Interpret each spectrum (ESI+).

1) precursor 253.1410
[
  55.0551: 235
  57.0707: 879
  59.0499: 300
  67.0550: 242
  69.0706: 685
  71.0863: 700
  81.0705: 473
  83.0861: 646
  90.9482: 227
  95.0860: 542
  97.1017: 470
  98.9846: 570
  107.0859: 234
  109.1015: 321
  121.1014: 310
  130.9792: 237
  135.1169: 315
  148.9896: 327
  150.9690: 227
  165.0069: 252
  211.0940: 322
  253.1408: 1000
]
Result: Small ions: 109.1015 C8H13+, 97.1017 C7H13+, 95.0860 C7H11+, 83.0861 C6H11+, 81.0705 C6H9+, 71.0863 C5H11+, 69.0706 C5H9+, 67.0550 C5H7+, 59.0499 C3H7O+, 57.0707 C4H9+. Formula: undetermined. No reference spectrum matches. Observed at 2672 s.

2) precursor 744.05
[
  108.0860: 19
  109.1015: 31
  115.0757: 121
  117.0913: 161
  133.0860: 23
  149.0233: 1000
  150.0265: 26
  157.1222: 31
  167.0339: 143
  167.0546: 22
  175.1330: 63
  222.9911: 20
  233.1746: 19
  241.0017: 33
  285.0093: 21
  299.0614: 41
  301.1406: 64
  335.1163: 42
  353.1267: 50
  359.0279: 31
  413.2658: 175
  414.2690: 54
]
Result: Small ions: 117.0913 C6H13O2+, 115.0757 C6H11O2+. Formula: undetermined. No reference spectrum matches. Observed at 2672 s.

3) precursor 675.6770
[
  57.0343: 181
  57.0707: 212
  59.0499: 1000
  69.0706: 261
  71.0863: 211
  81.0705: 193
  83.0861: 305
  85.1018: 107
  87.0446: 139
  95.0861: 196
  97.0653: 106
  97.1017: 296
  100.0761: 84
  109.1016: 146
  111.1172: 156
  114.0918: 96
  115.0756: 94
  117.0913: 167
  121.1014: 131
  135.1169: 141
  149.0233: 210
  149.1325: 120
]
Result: Small ions: 149.1325 C11H17+, 135.1169 C10H15+, 121.1014 C9H13+, 117.0913 C6H13O2+, 115.0756 C6H11O2+, 114.0918 C6H12NO+, 111.1172 C8H15+, 109.1016 C8H13+, 100.0761 C5H10NO+, 97.1017 C7H13+, 97.0653 C6H9O+, 95.0861 C7H11+, 87.0446 C4H7O2+, 85.1018 C6H13+, 83.0861 C6H11+, 81.0705 C6H9+, 71.0863 C5H11+, 69.0706 C5H9+, 59.0499 C3H7O+, 57.0707 C4H9+, 57.0343 C3H5O+. Formula: undetermined. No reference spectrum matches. Observed at 2673 s.

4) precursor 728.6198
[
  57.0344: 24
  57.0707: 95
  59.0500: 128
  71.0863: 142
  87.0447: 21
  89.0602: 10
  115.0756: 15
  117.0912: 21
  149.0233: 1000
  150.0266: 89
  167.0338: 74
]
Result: Small ions: 71.0863 C5H11+, 59.0500 C3H7O+, 57.0707 C4H9+. Formula: undetermined. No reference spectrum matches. Observed at 2673 s.

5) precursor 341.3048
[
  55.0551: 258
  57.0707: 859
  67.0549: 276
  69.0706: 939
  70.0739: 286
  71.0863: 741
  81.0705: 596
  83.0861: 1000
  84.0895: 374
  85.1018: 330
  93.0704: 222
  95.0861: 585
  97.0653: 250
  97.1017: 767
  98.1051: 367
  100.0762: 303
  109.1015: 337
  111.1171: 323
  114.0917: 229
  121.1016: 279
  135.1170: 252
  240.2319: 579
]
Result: Small ions: 135.1170 C10H15+, 121.1016 C9H13+, 114.0917 C6H12NO+, 111.1171 C8H15+, 109.1015 C8H13+, 100.0762 C5H10NO+, 97.1017 C7H13+, 97.0653 C6H9O+, 95.0861 C7H11+, 93.0704 C7H9+, 85.1018 C6H13+, 83.0861 C6H11+, 81.0705 C6H9+, 71.0863 C5H11+, 69.0706 C5H9+, 67.0549 C5H7+, 57.0707 C4H9+, 55.0551 C4H7+. Formula: undetermined. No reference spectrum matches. Observed at 2673 s.

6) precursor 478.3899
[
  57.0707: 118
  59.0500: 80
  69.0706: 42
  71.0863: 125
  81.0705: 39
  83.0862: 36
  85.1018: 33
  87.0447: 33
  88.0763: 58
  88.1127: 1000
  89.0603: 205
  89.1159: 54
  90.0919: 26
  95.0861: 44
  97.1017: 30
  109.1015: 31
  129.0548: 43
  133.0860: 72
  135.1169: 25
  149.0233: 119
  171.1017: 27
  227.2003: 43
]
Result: Small ions: 89.0603 C4H9O2+, 88.1127 C5H14N+, 88.0763 C4H10NO+, 71.0863 C5H11+, 59.0500 C3H7O+. Often a marker: 89.0603 (polyethylene glycol unit); isomers are possible. Formula: undetermined. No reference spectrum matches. Observed at 2674 s.

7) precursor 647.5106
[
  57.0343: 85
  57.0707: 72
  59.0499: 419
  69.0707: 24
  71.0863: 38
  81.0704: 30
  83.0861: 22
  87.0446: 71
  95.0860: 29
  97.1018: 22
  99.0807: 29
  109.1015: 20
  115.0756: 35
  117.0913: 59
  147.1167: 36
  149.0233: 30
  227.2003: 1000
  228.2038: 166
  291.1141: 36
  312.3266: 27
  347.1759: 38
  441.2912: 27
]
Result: Small ions: 117.0913 C6H13O2+, 87.0446 C4H7O2+, 59.0499 C3H7O+, 57.0707 C4H9+, 57.0343 C3H5O+. Formula: undetermined. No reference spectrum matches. Observed at 2675 s.

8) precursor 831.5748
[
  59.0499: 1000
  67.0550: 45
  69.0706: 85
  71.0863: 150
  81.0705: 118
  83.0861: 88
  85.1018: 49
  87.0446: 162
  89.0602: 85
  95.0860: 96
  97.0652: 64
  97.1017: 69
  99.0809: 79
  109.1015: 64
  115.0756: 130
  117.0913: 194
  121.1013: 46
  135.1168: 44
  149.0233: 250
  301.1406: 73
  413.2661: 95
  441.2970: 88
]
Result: Small ions: 117.0913 C6H13O2+, 115.0756 C6H11O2+, 109.1015 C8H13+, 99.0809 C6H11O+, 97.1017 C7H13+, 97.0652 C6H9O+, 95.0860 C7H11+, 89.0602 C4H9O2+, 87.0446 C4H7O2+, 83.0861 C6H11+, 81.0705 C6H9+, 71.0863 C5H11+, 69.0706 C5H9+, 59.0499 C3H7O+. Formula: undetermined. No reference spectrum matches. Observed at 2675 s.

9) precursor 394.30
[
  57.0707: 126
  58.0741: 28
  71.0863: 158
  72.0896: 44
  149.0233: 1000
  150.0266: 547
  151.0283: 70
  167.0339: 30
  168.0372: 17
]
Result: Small ions: 71.0863 C5H11+, 57.0707 C4H9+. Formula: undetermined. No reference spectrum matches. Observed at 2675 s.

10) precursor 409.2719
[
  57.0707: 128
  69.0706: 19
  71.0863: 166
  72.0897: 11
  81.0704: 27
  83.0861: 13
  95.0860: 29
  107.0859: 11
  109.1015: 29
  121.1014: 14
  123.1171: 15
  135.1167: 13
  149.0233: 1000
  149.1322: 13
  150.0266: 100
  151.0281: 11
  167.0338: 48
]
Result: Small ions: 71.0863 C5H11+, 57.0707 C4H9+. Formula: undetermined. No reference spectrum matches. Observed at 2676 s.

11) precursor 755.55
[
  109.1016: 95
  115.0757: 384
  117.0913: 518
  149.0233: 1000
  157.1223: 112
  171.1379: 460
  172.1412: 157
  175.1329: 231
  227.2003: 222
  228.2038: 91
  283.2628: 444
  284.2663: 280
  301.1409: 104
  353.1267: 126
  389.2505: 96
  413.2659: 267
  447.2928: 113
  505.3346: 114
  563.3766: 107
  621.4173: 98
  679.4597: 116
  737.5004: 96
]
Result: Small ions: 117.0913 C6H13O2+, 115.0757 C6H11O2+, 109.1016 C8H13+. Formula: undetermined. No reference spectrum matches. Observed at 2678 s.

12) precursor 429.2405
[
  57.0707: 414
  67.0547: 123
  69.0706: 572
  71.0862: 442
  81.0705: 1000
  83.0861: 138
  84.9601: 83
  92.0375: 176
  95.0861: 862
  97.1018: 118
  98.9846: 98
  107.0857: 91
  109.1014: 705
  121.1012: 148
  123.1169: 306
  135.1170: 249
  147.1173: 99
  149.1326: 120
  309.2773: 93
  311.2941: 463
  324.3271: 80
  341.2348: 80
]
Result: Small ions: 149.1326 C11H17+, 147.1173 C11H15+, 135.1170 C10H15+, 123.1169 C9H15+, 121.1012 C9H13+, 109.1014 C8H13+, 107.0857 C8H11+, 97.1018 C7H13+, 95.0861 C7H11+, 83.0861 C6H11+, 81.0705 C6H9+, 71.0862 C5H11+, 69.0706 C5H9+, 67.0547 C5H7+, 57.0707 C4H9+. Formula: undetermined. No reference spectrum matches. Observed at 2678 s.

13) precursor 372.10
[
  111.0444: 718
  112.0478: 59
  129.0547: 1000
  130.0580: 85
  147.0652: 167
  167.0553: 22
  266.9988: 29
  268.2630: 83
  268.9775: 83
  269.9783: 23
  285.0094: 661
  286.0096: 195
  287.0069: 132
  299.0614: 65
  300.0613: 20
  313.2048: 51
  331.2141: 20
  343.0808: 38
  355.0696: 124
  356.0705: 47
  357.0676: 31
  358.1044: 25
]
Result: Small ions: 129.0547 C6H9O3+, 111.0444 C6H7O2+. Formula: undetermined. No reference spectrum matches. Observed at 2678 s.

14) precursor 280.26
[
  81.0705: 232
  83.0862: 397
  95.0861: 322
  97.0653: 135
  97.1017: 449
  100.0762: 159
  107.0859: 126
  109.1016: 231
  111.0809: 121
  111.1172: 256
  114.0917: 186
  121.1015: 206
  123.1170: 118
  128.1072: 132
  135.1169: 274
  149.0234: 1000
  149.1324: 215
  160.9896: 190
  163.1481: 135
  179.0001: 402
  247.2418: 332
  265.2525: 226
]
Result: Formula: undetermined. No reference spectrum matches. Observed at 2679 s.

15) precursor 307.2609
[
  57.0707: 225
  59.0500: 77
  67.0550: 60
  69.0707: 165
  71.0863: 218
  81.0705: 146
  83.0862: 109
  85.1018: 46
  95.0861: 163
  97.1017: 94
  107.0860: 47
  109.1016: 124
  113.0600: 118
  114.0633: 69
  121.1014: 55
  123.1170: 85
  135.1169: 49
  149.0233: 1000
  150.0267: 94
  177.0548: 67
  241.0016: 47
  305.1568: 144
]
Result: Small ions: 97.1017 C7H13+, 95.0861 C7H11+, 83.0862 C6H11+, 81.0705 C6H9+, 71.0863 C5H11+, 69.0707 C5H9+, 67.0550 C5H7+, 59.0500 C3H7O+, 57.0707 C4H9+. Formula: undetermined. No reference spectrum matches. Observed at 2679 s.

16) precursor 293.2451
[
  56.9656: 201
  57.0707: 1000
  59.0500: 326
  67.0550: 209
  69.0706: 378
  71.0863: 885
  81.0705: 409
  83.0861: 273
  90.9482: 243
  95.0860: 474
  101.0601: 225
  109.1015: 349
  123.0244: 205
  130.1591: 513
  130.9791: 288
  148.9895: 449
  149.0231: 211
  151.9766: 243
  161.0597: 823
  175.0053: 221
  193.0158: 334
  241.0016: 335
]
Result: Small ions: 130.1591 C8H20N+, 101.0601 C5H9O2+, 83.0861 C6H11+, 81.0705 C6H9+, 71.0863 C5H11+, 69.0706 C5H9+, 67.0550 C5H7+, 59.0500 C3H7O+, 57.0707 C4H9+. Formula: undetermined. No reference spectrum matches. Observed at 2679 s.

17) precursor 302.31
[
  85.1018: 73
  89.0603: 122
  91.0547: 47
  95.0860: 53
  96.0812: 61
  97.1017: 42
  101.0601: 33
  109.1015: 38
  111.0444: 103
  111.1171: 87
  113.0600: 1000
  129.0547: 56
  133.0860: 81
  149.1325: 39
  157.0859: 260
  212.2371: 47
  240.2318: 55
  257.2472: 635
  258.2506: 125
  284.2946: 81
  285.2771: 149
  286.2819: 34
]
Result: Small ions: 96.0812 C6H10N+, 95.0860 C7H11+, 89.0603 C4H9O2+, 85.1018 C6H13+. Formula: undetermined. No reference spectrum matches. Observed at 2679 s.

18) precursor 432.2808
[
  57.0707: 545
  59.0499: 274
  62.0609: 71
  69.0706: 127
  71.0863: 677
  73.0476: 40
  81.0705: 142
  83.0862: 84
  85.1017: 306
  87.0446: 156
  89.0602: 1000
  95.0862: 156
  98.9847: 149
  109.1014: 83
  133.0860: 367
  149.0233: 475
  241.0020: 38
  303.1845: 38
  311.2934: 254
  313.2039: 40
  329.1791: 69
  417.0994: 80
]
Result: Small ions: 109.1014 C8H13+, 95.0862 C7H11+, 89.0602 C4H9O2+, 87.0446 C4H7O2+, 85.1017 C6H13+, 83.0862 C6H11+, 81.0705 C6H9+, 71.0863 C5H11+, 69.0706 C5H9+, 62.0609 C2H8NO+, 59.0499 C3H7O+, 57.0707 C4H9+. Often a marker: 89.0602 (polyethylene glycol unit); isomers are possible. Formula: undetermined. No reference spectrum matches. Observed at 2681 s.

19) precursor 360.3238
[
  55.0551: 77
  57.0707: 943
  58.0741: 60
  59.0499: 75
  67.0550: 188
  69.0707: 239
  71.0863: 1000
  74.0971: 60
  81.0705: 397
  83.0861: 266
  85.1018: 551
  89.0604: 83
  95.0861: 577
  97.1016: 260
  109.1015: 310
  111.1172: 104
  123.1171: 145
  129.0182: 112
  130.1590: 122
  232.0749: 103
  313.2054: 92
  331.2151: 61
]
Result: Small ions: 130.1590 C8H20N+, 123.1171 C9H15+, 111.1172 C8H15+, 109.1015 C8H13+, 97.1016 C7H13+, 95.0861 C7H11+, 89.0604 C4H9O2+, 85.1018 C6H13+, 83.0861 C6H11+, 81.0705 C6H9+, 74.0971 C4H12N+, 71.0863 C5H11+, 69.0707 C5H9+, 67.0550 C5H7+, 59.0499 C3H7O+, 57.0707 C4H9+. Formula: undetermined. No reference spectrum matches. Observed at 2681 s.

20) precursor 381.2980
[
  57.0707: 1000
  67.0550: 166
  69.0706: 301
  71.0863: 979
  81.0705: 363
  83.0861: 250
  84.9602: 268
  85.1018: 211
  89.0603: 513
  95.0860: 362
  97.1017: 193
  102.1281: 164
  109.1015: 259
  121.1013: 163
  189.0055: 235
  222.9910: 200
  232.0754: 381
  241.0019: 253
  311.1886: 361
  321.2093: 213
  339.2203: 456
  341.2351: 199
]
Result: Small ions: 121.1013 C9H13+, 109.1015 C8H13+, 102.1281 C6H16N+, 97.1017 C7H13+, 95.0860 C7H11+, 89.0603 C4H9O2+, 85.1018 C6H13+, 83.0861 C6H11+, 81.0705 C6H9+, 71.0863 C5H11+, 69.0706 C5H9+, 67.0550 C5H7+, 57.0707 C4H9+. Often a marker: 89.0603 (polyethylene glycol unit); isomers are possible. Formula: undetermined. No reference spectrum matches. Observed at 2682 s.

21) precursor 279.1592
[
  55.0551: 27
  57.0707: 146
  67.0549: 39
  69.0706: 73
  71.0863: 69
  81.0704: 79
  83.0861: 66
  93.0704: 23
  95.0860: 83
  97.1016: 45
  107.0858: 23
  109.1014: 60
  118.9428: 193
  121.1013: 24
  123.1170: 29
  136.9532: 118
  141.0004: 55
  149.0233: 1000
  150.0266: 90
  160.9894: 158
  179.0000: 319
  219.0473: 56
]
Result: Small ions: 109.1014 C8H13+, 95.0860 C7H11+, 83.0861 C6H11+, 81.0704 C6H9+, 71.0863 C5H11+, 69.0706 C5H9+, 57.0707 C4H9+. Formula: undetermined. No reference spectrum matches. Observed at 2682 s.

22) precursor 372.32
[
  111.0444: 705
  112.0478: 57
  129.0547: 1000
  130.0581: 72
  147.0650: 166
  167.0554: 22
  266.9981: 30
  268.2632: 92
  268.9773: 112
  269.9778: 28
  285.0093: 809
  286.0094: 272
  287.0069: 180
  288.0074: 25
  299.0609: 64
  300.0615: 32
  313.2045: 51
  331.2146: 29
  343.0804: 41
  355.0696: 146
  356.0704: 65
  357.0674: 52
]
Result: Tentatively Di(2-ethylhexyl) adipate, CCCCC(CC)COC(=O)CCCCC(=O)OCC(CC)CCCC or a related isomer (C22H42O4, [M+H]+). The selected precursor is its M+1 isotope peak. Observed at 2682 s.

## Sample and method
Organism: Theonella swinhoei
Mass spectrometer: Q Exactive
Preparation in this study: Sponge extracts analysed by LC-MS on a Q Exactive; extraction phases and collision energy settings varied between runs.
Dataset: Theonella swinhoei (white chemotype)
